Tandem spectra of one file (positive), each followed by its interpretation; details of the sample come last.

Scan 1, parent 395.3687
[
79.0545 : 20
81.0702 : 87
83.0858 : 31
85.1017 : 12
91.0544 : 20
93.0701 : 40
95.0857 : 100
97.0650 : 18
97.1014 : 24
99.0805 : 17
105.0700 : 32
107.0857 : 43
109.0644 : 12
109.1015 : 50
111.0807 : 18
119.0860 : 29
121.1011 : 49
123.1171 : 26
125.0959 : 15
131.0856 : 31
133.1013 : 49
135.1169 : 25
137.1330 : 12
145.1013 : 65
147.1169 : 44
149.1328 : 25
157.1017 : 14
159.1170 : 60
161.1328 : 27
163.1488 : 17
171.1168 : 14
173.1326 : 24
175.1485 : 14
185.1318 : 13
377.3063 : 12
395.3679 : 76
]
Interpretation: Likely formula C29H50O2 ([M+H-2H2O]+, ion C29H47+). Likely class: Steroids and steroid derivatives. (p = 0.83). Retention 7.1 min.
Peak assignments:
79.0545 C6H7+
81.0702 C6H9+
83.0858 C6H11+
85.1017 C6H13+
91.0544 C7H7+
93.0701 C7H9+
95.0857 C7H11+
97.1014 C7H13+
105.0700 C8H9+
107.0857 C8H11+
109.1015 C8H13+
119.0860 C9H11+
123.1171 C9H15+
131.0856 C10H11+
133.1013 C10H13+
135.1169 C10H15+
137.1330 C10H17+
145.1013 C11H13+
147.1169 C11H15+
149.1328 C11H17+
157.1017 C12H13+
159.1170 C12H15+
161.1328 C12H17+
163.1488 C12H19+
171.1168 C13H15+
173.1326 C13H17+
175.1485 C13H19+
395.3679 C29H47+ (precursor)

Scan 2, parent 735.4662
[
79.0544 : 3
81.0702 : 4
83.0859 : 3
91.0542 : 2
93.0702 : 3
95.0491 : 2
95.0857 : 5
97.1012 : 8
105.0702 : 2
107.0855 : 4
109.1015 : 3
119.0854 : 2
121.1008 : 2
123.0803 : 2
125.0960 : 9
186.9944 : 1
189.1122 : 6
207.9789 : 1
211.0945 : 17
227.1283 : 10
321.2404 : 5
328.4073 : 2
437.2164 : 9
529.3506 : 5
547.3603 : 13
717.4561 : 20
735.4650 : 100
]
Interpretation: Ion formula probably C39H68NaO11+. Retention 7.1 min.
Peak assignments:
79.0544 C6H7+
81.0702 C6H9+
83.0859 C6H11+
91.0542 C7H7+
93.0702 C7H9+
95.0491 C6H7O+
95.0857 C7H11+
97.1012 C7H13+
105.0702 C8H9+
107.0855 C8H11+
109.1015 C8H13+
119.0854 C9H11+
189.1122 C9H17O4+
211.0945 C9H16NaO4+
227.1283 C12H19O4+
321.2404 C18H34NaO3+
529.3506 C30H50NaO6+
547.3603 C30H52NaO7+
717.4561 C39H66NaO10+ (loss of H2O)
735.4650 C39H68NaO11+ (precursor)

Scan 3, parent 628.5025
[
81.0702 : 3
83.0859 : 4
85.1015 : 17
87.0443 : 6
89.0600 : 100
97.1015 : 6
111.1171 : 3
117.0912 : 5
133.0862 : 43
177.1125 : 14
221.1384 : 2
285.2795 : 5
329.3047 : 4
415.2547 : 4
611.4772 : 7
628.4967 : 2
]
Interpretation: Tentatively CCCCCCCCCCCCCCOCCOCCOCCOCCOCCOCCOCCOCCOCCO or a related isomer (C32H66O10, [M+NH4]+). Likely class: Organooxygen compounds. (p = 0.52). Retention 7.2 min.
Peak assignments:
83.0859 C6H11+
85.1015 C6H13+
87.0443 C4H7O2+
89.0600 C4H9O2+
97.1015 C7H13+
117.0912 C6H13O2+
133.0862 C6H13O3+
177.1125 C8H17O4+
285.2795 C18H37O2+
628.4967 C32H70NO10+ (precursor)

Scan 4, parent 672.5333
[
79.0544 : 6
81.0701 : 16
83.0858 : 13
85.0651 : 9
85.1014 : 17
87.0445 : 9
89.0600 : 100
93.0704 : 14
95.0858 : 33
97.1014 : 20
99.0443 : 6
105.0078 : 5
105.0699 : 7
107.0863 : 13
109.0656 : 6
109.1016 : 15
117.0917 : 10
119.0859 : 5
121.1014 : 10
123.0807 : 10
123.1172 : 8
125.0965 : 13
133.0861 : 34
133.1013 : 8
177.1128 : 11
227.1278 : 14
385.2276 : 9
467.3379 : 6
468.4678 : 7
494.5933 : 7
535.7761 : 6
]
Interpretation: By mass alone: 133.1013 C10H13+, 133.0861 C6H13O3+, 123.1172 C9H15+, 119.0859 C9H11+, 117.0917 C6H13O2+, 109.1016 C8H13+, 109.0656 C7H9O+, 107.0863 C8H11+, 105.0699 C8H9+, 99.0443 C5H7O2+, 97.1014 C7H13+, 95.0858 C7H11+, 93.0704 C7H9+, 89.0600 C4H9O2+, 87.0445 C4H7O2+, 85.1014 C6H13+, 85.0651 C5H9O+, 83.0858 C6H11+, 81.0701 C6H9+, 79.0544 C6H7+. Often a marker: 133.0861 (polyethylene glycol unit), 89.0600 (polyethylene glycol unit); isomers are possible. Retention 7.2 min.

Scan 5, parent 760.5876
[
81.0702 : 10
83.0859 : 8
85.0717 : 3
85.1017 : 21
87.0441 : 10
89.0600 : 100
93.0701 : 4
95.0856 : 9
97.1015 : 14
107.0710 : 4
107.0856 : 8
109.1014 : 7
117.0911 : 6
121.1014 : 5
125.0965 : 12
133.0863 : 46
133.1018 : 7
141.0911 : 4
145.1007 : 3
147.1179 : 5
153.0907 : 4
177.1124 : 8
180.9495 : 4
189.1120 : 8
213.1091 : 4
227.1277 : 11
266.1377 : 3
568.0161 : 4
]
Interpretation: Likely formula C42H79O8P ([M+NH4]+, ion C42H83NO8P+). This scan alone may not settle the call. (p = 0.75). Retention 7.2 min.
Possible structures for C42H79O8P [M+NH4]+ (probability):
CCCCCCCCC=CCCCCCCCC(=O)OCC(COP(=O)(O)OCCC)OC(=O)CCCCCCCC=CCCCCCCCC (11%)
CCCCCCCCCC=CCCCCCCCC(=O)OCC(COP(=O)(O)OC)OC(=O)CCCCCCCC=CCCCCCCCCC (6%)
other (83%)
Peak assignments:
81.0702 C6H9+
83.0859 C6H11+
85.1017 C6H13+
87.0441 C4H7O2+
95.0856 C7H11+
97.1015 C7H13+
107.0710 C4H11O3+
107.0856 C8H11+
109.1014 C8H13+
117.0911 C6H13O2+
133.1018 C10H13+
147.1179 C11H15+
153.0907 C9H13O2+
189.1120 C9H17O4+
227.1277 C12H19O4+

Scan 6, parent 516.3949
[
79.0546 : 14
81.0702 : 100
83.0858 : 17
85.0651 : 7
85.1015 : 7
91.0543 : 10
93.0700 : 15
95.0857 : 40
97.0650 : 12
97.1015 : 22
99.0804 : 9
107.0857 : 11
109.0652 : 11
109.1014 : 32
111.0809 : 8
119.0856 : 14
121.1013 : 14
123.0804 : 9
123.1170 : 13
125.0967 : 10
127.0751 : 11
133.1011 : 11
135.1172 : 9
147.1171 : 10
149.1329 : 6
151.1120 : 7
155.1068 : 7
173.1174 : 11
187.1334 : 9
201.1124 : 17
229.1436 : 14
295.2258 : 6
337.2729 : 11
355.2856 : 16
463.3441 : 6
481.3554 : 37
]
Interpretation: By mass alone: 155.1068 C9H15O2+, 151.1120 C10H15O+, 149.1329 C11H17+, 147.1171 C11H15+, 135.1172 C10H15+, 133.1011 C10H13+, 123.1170 C9H15+, 119.0856 C9H11+, 111.0809 C7H11O+, 109.1014 C8H13+, 109.0652 C7H9O+, 107.0857 C8H11+, 97.1015 C7H13+, 97.0650 C6H9O+, 95.0857 C7H11+, 93.0700 C7H9+, 91.0543 C7H7+, 85.1015 C6H13+, 85.0651 C5H9O+, 83.0858 C6H11+, 81.0702 C6H9+, 79.0546 C6H7+. Retention 7.0 min.

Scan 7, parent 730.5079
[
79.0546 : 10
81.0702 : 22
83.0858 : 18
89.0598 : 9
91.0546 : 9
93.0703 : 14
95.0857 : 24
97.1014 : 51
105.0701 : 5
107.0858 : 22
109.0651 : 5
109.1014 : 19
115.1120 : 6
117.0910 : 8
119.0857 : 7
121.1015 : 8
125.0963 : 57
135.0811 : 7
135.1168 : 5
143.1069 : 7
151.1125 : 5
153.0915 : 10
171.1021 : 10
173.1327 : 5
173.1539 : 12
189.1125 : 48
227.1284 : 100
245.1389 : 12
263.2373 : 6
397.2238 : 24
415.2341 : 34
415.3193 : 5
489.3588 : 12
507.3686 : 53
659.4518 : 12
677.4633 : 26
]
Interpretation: Ion formula probably C39H72NO11+. Retention 7.1 min.
Peak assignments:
79.0546 C6H7+
81.0702 C6H9+
83.0858 C6H11+
91.0546 C7H7+
93.0703 C7H9+
95.0857 C7H11+
97.1014 C7H13+
105.0701 C8H9+
107.0858 C8H11+
109.0651 C7H9O+
109.1014 C8H13+
115.1120 C7H15O+
117.0910 C6H13O2+
119.0857 C9H11+
135.1168 C10H15+
143.1069 C8H15O2+
151.1125 C10H15O+
153.0915 C9H13O2+
171.1021 C9H15O3+
173.1327 C13H17+
173.1539 C10H21O2+
189.1125 C9H17O4+
227.1284 C12H19O4+
245.1389 C12H21O5+
263.2373 C18H31O+
397.2238 C21H33O7+
415.2341 C21H35O8+
507.3686 C30H51O6+
659.4518 C39H63O8+ (loss of H9NO3)
677.4633 C39H65O9+ (loss of 2 H2O + NH3)

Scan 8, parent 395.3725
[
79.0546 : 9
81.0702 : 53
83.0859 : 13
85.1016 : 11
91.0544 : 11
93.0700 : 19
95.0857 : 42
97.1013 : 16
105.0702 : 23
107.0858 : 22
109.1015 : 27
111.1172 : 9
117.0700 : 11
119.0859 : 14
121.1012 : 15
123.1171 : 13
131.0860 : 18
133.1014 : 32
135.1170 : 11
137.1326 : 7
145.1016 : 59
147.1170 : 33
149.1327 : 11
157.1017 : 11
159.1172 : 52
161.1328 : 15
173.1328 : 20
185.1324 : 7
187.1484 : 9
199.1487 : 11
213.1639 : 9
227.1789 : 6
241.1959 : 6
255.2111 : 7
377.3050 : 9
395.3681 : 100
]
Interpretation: By mass alone: 173.1328 C13H17+, 161.1328 C12H17+, 159.1172 C12H15+, 157.1017 C12H13+, 149.1327 C11H17+, 147.1170 C11H15+, 145.1016 C11H13+, 137.1326 C10H17+, 135.1170 C10H15+, 133.1014 C10H13+, 131.0860 C10H11+, 123.1171 C9H15+, 119.0859 C9H11+, 117.0700 C9H9+, 111.1172 C8H15+, 109.1015 C8H13+, 107.0858 C8H11+, 105.0702 C8H9+, 97.1013 C7H13+, 95.0857 C7H11+, 93.0700 C7H9+, 91.0544 C7H7+, 85.1016 C6H13+, 83.0859 C6H11+, 81.0702 C6H9+, 79.0546 C6H7+. Often a marker: 91.0544 (benzyl or tropylium); isomers are possible. Retention 7.1 min.

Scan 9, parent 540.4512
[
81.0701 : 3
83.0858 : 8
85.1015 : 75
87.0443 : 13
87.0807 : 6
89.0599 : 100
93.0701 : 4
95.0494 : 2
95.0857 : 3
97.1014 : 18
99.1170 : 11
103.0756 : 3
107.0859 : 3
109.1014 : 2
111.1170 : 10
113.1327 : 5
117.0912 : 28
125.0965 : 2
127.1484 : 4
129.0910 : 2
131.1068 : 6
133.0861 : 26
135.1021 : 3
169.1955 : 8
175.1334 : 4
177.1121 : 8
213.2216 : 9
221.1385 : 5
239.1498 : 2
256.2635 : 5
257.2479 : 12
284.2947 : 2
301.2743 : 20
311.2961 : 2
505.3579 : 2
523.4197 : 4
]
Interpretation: Tentatively CCCCCCCCCCCCCCOCCOCCOCCOCCOCCOCCOCCO or a related isomer (C28H58O8, [M+NH4]+). Likely class: Organooxygen compounds. (p = 0.52). Retention 7.1 min.
Possible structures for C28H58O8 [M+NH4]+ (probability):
CCCCCCCCCCCCCCOCCOCCOCCOCCOCCOCCOCCO (16%)
CCCCCCCCCCCCOCC(C)OCC(C)OCCOCCOCCOCCOCCO (6%)
other (78%)
Peak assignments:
83.0858 C6H11+
85.1015 C6H13+
87.0443 C4H7O2+
87.0807 C5H11O+
97.1014 C7H13+
99.1170 C7H15+
111.1170 C8H15+
113.1327 C8H17+
117.0912 C6H13O2+
127.1484 C9H19+
131.1068 C7H15O2+
169.1955 C12H25+
213.2216 C14H29O+
256.2635 C16H34NO+
257.2479 C16H33O2+
523.4197 C28H59O8+ (loss of NH3)

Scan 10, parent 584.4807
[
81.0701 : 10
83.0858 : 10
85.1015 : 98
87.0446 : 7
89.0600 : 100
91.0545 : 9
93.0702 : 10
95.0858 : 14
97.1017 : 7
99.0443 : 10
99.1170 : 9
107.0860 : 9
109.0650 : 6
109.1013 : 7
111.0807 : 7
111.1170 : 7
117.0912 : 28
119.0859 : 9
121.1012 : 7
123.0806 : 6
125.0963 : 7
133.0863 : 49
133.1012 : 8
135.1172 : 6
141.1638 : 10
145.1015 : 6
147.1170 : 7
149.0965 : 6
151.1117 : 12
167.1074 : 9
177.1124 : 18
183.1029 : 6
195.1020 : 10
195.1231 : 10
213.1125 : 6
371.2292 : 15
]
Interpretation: By mass alone: 167.1074 C10H15O2+, 149.0965 C10H13O+, 147.1170 C11H15+, 145.1015 C11H13+, 141.1638 C10H21+, 135.1172 C10H15+, 133.1012 C10H13+, 133.0863 C6H13O3+, 119.0859 C9H11+, 117.0912 C6H13O2+, 111.1170 C8H15+, 111.0807 C7H11O+, 109.1013 C8H13+, 109.0650 C7H9O+, 107.0860 C8H11+, 99.1170 C7H15+, 99.0443 C5H7O2+, 97.1017 C7H13+, 95.0858 C7H11+, 93.0702 C7H9+, 91.0545 C7H7+, 89.0600 C4H9O2+, 87.0446 C4H7O2+, 85.1015 C6H13+, 83.0858 C6H11+, 81.0701 C6H9+. Often a marker: 133.0863 (polyethylene glycol unit), 89.0600 (polyethylene glycol unit); isomers are possible. Retention 7.2 min.

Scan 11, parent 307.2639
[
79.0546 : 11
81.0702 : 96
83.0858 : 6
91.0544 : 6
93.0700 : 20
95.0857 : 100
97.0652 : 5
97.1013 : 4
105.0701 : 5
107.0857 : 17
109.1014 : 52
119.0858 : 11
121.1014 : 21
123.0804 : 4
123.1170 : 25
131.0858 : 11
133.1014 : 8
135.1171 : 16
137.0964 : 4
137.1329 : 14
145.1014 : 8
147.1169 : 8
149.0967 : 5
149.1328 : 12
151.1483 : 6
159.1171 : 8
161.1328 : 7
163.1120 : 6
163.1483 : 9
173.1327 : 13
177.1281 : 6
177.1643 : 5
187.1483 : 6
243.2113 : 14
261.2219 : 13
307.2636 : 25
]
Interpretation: Likely formula C20H34O2 ([M+H]+, ion C20H35O2+). Likely class: Fatty Acyls. (p = 0.97). Retention 7.0 min.
Peak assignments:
79.0546 C6H7+
81.0702 C6H9+
83.0858 C6H11+
91.0544 C7H7+
93.0700 C7H9+
95.0857 C7H11+
97.0652 C6H9O+
97.1013 C7H13+
105.0701 C8H9+
107.0857 C8H11+
109.1014 C8H13+
119.0858 C9H11+
123.1170 C9H15+
131.0858 C10H11+
133.1014 C10H13+
135.1171 C10H15+
137.0964 C9H13O+
137.1329 C10H17+
145.1014 C11H13+
147.1169 C11H15+
149.0967 C10H13O+
149.1328 C11H17+
151.1483 C11H19+
159.1171 C12H15+
161.1328 C12H17+
163.1120 C11H15O+
163.1483 C12H19+
177.1281 C12H17O+
177.1643 C13H21+
243.2113 C18H27+ (loss of C2H8O2)
261.2219 C18H29O+ (loss of C2H6O)
307.2636 C20H35O2+ (precursor)

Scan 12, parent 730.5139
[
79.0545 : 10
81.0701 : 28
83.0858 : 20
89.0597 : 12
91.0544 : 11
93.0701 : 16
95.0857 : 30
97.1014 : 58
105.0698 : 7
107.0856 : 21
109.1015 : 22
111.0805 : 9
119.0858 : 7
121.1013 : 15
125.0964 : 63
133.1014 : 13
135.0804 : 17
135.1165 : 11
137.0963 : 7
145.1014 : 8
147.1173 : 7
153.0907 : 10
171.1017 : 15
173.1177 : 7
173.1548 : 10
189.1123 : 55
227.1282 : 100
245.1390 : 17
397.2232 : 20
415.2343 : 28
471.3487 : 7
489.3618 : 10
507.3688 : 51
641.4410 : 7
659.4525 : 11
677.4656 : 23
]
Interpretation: Ion formula probably C39H72NO11+. Retention 7.0 min.
Peak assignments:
79.0545 C6H7+
81.0701 C6H9+
83.0858 C6H11+
91.0544 C7H7+
93.0701 C7H9+
95.0857 C7H11+
97.1014 C7H13+
105.0698 C8H9+
107.0856 C8H11+
109.1015 C8H13+
111.0805 C7H11O+
119.0858 C9H11+
133.1014 C10H13+
135.1165 C10H15+
137.0963 C9H13O+
145.1014 C11H13+
147.1173 C11H15+
153.0907 C9H13O2+
171.1017 C9H15O3+
173.1177 C9H17O3+
173.1548 C10H21O2+
189.1123 C9H17O4+
227.1282 C12H19O4+
245.1390 C12H21O5+
397.2232 C21H33O7+
415.2343 C21H35O8+
507.3688 C30H51O6+
641.4410 C39H61O7+ (loss of H11NO4)
659.4525 C39H63O8+ (loss of H9NO3)
677.4656 C39H65O9+ (loss of 2 H2O + NH3)

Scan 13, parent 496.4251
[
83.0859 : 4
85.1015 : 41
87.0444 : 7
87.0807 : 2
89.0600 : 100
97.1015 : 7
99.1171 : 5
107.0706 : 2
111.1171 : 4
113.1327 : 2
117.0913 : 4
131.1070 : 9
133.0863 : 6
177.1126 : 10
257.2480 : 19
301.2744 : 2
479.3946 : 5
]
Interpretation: Tentatively 3,6,9,12,15,18-Hexaoxadotriacontan-1-ol, CCCCCCCCCCCCCCOCCOCCOCCOCCOCCOCCO or a related isomer (C26H54O7, [M+NH4]+). Likely class: Organooxygen compounds. (p = 0.53). Retention 7.1 min.
Possible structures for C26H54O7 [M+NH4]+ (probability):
3,6,9,12,15,18-Hexaoxadotriacontan-1-ol, CCCCCCCCCCCCCCOCCOCCOCCOCCOCCOCCO (29%)
CCCCCCCCCCCCOCCOCCOCCOCCOCC(C)OCC(C)O (in silico) (4%)
other (67%)
Peak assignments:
83.0859 C6H11+
85.1015 C6H13+
87.0444 C4H7O2+
97.1015 C7H13+
99.1171 C7H15+
111.1171 C8H15+
117.0913 C6H13O2+
131.1070 C7H15O2+
257.2480 C16H33O2+
479.3946 C26H55O7+ (loss of NH3)

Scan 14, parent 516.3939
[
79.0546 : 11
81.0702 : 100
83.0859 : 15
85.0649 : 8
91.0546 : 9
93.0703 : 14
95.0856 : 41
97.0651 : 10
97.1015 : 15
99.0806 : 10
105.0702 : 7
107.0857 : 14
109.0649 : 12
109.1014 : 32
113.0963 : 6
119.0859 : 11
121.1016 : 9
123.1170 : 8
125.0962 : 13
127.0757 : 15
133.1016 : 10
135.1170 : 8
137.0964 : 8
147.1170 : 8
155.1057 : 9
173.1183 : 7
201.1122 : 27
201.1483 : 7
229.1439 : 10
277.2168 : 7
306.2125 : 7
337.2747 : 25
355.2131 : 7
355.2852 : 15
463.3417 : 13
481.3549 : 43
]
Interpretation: Mass differences fit H2O + NH3 to 481.3549. By mass alone: 173.1183 C9H17O3+, 147.1170 C11H15+, 137.0964 C9H13O+, 135.1170 C10H15+, 133.1016 C10H13+, 127.0757 C7H11O2+, 123.1170 C9H15+, 119.0859 C9H11+, 113.0963 C7H13O+, 109.1014 C8H13+, 109.0649 C7H9O+, 107.0857 C8H11+, 105.0702 C8H9+, 99.0806 C6H11O+, 97.1015 C7H13+, 97.0651 C6H9O+, 95.0856 C7H11+, 93.0703 C7H9+, 91.0546 C7H7+, 85.0649 C5H9O+, 83.0859 C6H11+, 81.0702 C6H9+, 79.0546 C6H7+. Candidate ion formulas, none certain: C27H55N3O4P+ 0.09. Retention 7.1 min.

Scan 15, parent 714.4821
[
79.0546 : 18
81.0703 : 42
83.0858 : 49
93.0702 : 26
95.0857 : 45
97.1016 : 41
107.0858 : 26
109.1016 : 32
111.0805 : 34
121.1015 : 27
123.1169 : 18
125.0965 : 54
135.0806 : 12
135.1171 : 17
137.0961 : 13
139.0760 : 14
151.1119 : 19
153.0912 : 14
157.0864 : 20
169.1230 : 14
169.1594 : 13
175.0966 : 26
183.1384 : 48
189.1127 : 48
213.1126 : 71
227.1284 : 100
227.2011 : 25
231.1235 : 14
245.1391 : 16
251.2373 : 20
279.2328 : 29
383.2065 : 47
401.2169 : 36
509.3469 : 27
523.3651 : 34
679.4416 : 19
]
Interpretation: Ion formula probably C38H68NO11+. (p = 0.55). Retention 7.1 min.
Peak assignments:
79.0546 C6H7+
81.0703 C6H9+
83.0858 C6H11+
93.0702 C7H9+
95.0857 C7H11+
97.1016 C7H13+
107.0858 C8H11+
109.1016 C8H13+
111.0805 C7H11O+
123.1169 C9H15+
135.1171 C10H15+
137.0961 C9H13O+
139.0760 C8H11O2+
151.1119 C10H15O+
153.0912 C9H13O2+
157.0864 C8H13O3+
169.1230 C10H17O2+
169.1594 C11H21O+
175.0966 C8H15O4+
183.1384 C11H19O2+
189.1127 C9H17O4+
213.1126 C11H17O4+
227.1284 C12H19O4+
227.2011 C14H27O2+
231.1235 C11H19O5+
245.1391 C12H21O5+
251.2373 C17H31O+
279.2328 C18H31O2+
383.2065 C20H31O7+
401.2169 C20H33O8+
509.3469 C29H49O7+
523.3651 C30H51O7+
679.4416 C38H63O10+ (loss of H2O + NH3)

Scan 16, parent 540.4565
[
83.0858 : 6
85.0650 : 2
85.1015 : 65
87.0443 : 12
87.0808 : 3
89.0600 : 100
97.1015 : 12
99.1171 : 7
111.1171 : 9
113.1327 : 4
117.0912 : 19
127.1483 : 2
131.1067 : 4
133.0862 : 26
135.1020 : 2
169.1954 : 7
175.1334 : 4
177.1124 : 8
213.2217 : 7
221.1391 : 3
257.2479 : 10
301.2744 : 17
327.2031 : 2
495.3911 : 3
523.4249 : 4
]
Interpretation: By mass alone: 169.1954 C12H25+, 133.0862 C6H13O3+, 117.0912 C6H13O2+, 111.1171 C8H15+, 99.1171 C7H15+, 97.1015 C7H13+, 89.0600 C4H9O2+, 87.0443 C4H7O2+, 85.1015 C6H13+, 83.0858 C6H11+. Often a marker: 133.0862 (polyethylene glycol unit), 89.0600 (polyethylene glycol unit); isomers are possible. Retention 7.1 min.

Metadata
Species named by the depositors: Homo sapiens
Acquired on: Q Exactive
Setting: house
Extract: ethanol
Material: surface swab
Data set: Homechem LCMS data
